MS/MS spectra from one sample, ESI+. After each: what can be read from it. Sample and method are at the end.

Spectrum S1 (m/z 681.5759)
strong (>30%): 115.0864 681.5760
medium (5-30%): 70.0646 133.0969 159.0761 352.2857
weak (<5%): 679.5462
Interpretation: Tentatively CCCCCCCCCCCCCC(CC(=O)NC(CCCN)C(=O)O)OC(=O)CC(O)CCCCCCCC1CC1CCCCCC or a related isomer (C40H76N2O6, [M+H]+). Likely class: Carboxylic acids and derivatives. Elutes at 19.0 min.
Possible structures for C40H76N2O6 [M+H]+ (probability): CCCCCCCCCCCCCC(CC(=O)NC(CCCN)C(=O)O)OC(=O)C(O)CCCCCCCCC1CC1CCCCCC 30%; CCCCCCCCCCCCCC(CC(=O)NC(CCCN)C(=O)O)OC(=O)CC(O)CCCCCCCC1CC1CCCCCC 30%; something else 40%
Peaks: 681.5760: C40H77N2O6+ (precursor); 352.2857: C21H38NO3+; 159.0761: C6H11N2O3+; 133.0969: C5H13N2O2+; 115.0864: C5H11N2O+; 70.0646: C4H8N+

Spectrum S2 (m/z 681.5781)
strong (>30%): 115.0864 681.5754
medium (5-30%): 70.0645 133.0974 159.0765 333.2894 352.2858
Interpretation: Tentatively CCCCCCCCCCCCCC(CC(=O)NC(CCCN)C(=O)O)OC(=O)CC(O)CCCCCCCC1CC1CCCCCC or a related isomer (C40H76N2O6, [M+H]+). Elutes at 18.5 min.
Possible structures for C40H76N2O6 [M+H]+ (probability): CCCCCCCCCCCCCC(CC(=O)NC(CCCN)C(=O)O)OC(=O)C(O)CCCCCCCCC1CC1CCCCCC 30%; CCCCCCCCCCCCCC(CC(=O)NC(CCCN)C(=O)O)OC(=O)CC(O)CCCCCCCC1CC1CCCCCC 30%; something else 40%
Peaks: 681.5754: C40H77N2O6+ (precursor); 333.2894: C21H37N2O+; 159.0765: C6H11N2O3+; 133.0974: C5H13N2O2+; 115.0864: C5H11N2O+; 70.0645: C4H8N+

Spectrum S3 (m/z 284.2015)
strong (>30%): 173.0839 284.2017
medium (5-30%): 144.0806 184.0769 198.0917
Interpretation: Tentatively 3-methyl-2-[(E)-non-2-enyl]-1H-quinolin-4-one, CCCCCCC=CCc1[nH]c2ccccc2c(=O)c1C or a related isomer (C19H25NO, [M+H]+). Likely class: Quinolines and derivatives. Elutes at 21.5 min.
Possible structures for C19H25NO [M+H]+ (probability): 3-methyl-2-[(E)-non-2-enyl]-1H-quinolin-4-one, CCCCCCC=CCc1[nH]c2ccccc2c(=O)c1C 29%; something else 71%
Peaks: 284.2017: C19H26NO+ (precursor); 198.0917: C13H12NO+; 173.0839: C11H11NO+•; 144.0806: C10H10N+

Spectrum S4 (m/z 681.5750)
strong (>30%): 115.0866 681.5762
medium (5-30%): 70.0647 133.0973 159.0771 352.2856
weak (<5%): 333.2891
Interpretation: Tentatively CCCCCCCCCCCCCC(CC(=O)NC(CCCN)C(=O)O)OC(=O)CC(O)CCCCCCCC1CC1CCCCCC or a related isomer (C40H76N2O6, [M+H]+). Likely class: Carboxylic acids and derivatives. Elutes at 18.7 min.
Possible structures for C40H76N2O6 [M+H]+ (probability): CCCCCCCCCCCCCC(CC(=O)NC(CCCN)C(=O)O)OC(=O)C(O)CCCCCCCCC1CC1CCCCCC 30%; CCCCCCCCCCCCCC(CC(=O)NC(CCCN)C(=O)O)OC(=O)CC(O)CCCCCCCC1CC1CCCCCC 30%; something else 40%
Peaks: 681.5762: C40H77N2O6+ (precursor); 352.2856: C21H38NO3+; 159.0771: C6H11N2O3+; 133.0973: C5H13N2O2+; 115.0866: C5H11N2O+; 70.0647: C4H8N+

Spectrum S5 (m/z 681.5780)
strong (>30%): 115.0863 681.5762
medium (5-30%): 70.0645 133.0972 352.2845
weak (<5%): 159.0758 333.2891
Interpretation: Tentatively CCCCCCCCCCCCCC(CC(=O)NC(CCCN)C(=O)O)OC(=O)CC(O)CCCCCCCC1CC1CCCCCC or a related isomer (C40H76N2O6, [M+H]+). Elutes at 18.7 min.
Possible structures for C40H76N2O6 [M+H]+ (probability): CCCCCCCCCCCCCC(CC(=O)NC(CCCN)C(=O)O)OC(=O)C(O)CCCCCCCCC1CC1CCCCCC 30%; CCCCCCCCCCCCCC(CC(=O)NC(CCCN)C(=O)O)OC(=O)CC(O)CCCCCCCC1CC1CCCCCC 30%; something else 40%
Peaks: 681.5762: C40H77N2O6+ (precursor); 352.2845: C21H38NO3+; 159.0758: C6H11N2O3+; 133.0972: C5H13N2O2+; 115.0863: C5H11N2O+; 70.0645: C4H8N+

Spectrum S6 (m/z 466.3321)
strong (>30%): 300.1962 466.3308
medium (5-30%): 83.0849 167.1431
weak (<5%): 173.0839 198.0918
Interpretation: Ion formula probably C30H44NO3+. Elutes at 18.3 min.
Peaks: 466.3308: C30H44NO3+ (precursor); 300.1962: C19H26NO2+; 198.0918: C13H12NO+; 167.1431: C11H19O+; 83.0849: C6H11+

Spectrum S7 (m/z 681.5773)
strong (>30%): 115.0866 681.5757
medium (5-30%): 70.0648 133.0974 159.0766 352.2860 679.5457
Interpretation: Tentatively CCCCCCCCCCCCCC(CC(=O)NC(CCCN)C(=O)O)OC(=O)CC(O)CCCCCCCC1CC1CCCCCC or a related isomer (C40H76N2O6, [M+H]+). Likely class: Carboxylic acids and derivatives. Elutes at 19.0 min.
Possible structures for C40H76N2O6 [M+H]+ (probability): CCCCCCCCCCCCCC(CC(=O)NC(CCCN)C(=O)O)OC(=O)C(O)CCCCCCCCC1CC1CCCCCC 30%; CCCCCCCCCCCCCC(CC(=O)NC(CCCN)C(=O)O)OC(=O)CC(O)CCCCCCCC1CC1CCCCCC 30%; something else 40%
Peaks: 681.5757: C40H77N2O6+ (precursor); 159.0766: C6H11N2O3+; 133.0974: C5H13N2O2+; 115.0866: C5H11N2O+; 70.0648: C4H8N+

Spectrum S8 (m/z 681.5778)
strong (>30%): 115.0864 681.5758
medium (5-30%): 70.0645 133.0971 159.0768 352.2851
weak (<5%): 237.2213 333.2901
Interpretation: Tentatively CCCCCCCCCCCCCC(CC(=O)NC(CCCN)C(=O)O)OC(=O)CC(O)CCCCCCCC1CC1CCCCCC or a related isomer (C40H76N2O6, [M+H]+). Likely class: Carboxylic acids and derivatives. Elutes at 18.5 min.
Possible structures for C40H76N2O6 [M+H]+ (probability): CCCCCCCCCCCCCC(CC(=O)NC(CCCN)C(=O)O)OC(=O)C(O)CCCCCCCCC1CC1CCCCCC 30%; CCCCCCCCCCCCCC(CC(=O)NC(CCCN)C(=O)O)OC(=O)CC(O)CCCCCCCC1CC1CCCCCC 30%; something else 40%
Peaks: 681.5758: C40H77N2O6+ (precursor); 352.2851: C21H38NO3+; 333.2901: C21H37N2O+; 237.2213: C16H29O+; 159.0768: C6H11N2O3+; 133.0971: C5H13N2O2+; 115.0864: C5H11N2O+; 70.0645: C4H8N+

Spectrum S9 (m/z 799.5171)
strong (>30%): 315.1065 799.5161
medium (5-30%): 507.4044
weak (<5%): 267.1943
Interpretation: Ion formula probably C41H76NaO13+. A better scan would help confirm this. Elutes at 18.0 min.

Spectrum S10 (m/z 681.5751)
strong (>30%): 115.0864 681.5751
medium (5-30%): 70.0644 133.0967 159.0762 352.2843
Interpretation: Tentatively CCCCCCCCCCCCCC(CC(=O)NC(CCCN)C(=O)O)OC(=O)CC(O)CCCCCCCC1CC1CCCCCC or a related isomer (C40H76N2O6, [M+H]+). Likely class: Carboxylic acids and derivatives. Elutes at 18.7 min.
Possible structures for C40H76N2O6 [M+H]+ (probability): CCCCCCCCCCCCCC(CC(=O)NC(CCCN)C(=O)O)OC(=O)C(O)CCCCCCCCC1CC1CCCCCC 30%; CCCCCCCCCCCCCC(CC(=O)NC(CCCN)C(=O)O)OC(=O)CC(O)CCCCCCCC1CC1CCCCCC 30%; something else 40%
Peaks: 681.5751: C40H77N2O6+ (precursor); 352.2843: C21H38NO3+; 159.0762: C6H11N2O3+; 133.0967: C5H13N2O2+; 115.0864: C5H11N2O+; 70.0644: C4H8N+

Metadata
Sample origin: Burkholderia thailandensis
Mass spectrometer: impact II
Preparation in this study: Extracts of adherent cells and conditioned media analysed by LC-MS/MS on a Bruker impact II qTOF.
This injection: strain: E264; material: bacterial culture extract
Title: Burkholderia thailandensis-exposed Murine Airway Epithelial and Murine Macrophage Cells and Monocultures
